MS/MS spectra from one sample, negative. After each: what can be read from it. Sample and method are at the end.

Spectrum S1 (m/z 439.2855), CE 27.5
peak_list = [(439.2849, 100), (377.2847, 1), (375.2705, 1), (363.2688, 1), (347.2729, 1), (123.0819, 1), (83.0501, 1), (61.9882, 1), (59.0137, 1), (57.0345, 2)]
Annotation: Tentative composition C28H39O4-. Estimated probability 0.74.
Peaks: 439.2849 C28H39O4- precursor | 377.2847 C27H37O- (CH2O3 lost) | 375.2705 C27H35O- (CH2O2 + H2O lost) | 363.2688 C26H35O- (C2H4O3 lost) | 123.0819 C8H11O- | 83.0501 C5H7O- | 59.0137 C2H3O2- | 57.0345 C3H5O-

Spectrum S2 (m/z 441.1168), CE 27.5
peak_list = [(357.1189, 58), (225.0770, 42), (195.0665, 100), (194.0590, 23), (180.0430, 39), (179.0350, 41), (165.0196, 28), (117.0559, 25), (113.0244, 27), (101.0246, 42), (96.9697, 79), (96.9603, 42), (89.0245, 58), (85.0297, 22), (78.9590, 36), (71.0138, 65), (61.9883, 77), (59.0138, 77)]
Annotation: By mass alone: 117.0559 C5H9O3-, 113.0244 C5H5O3-, 101.0246 C4H5O3-, 89.0245 C3H5O3-, 85.0297 C4H5O2-, 71.0138 C3H3O2-, 59.0138 C2H3O2-. Possible markers: 113.0244 (hexuronic acid or hexose fragment), 89.0245 (lactate).

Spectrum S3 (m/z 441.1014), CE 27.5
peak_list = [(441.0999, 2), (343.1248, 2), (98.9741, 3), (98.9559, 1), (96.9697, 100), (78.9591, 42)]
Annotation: Candidate ion formulas, none certain: C12H26O15P-, score 0.39.
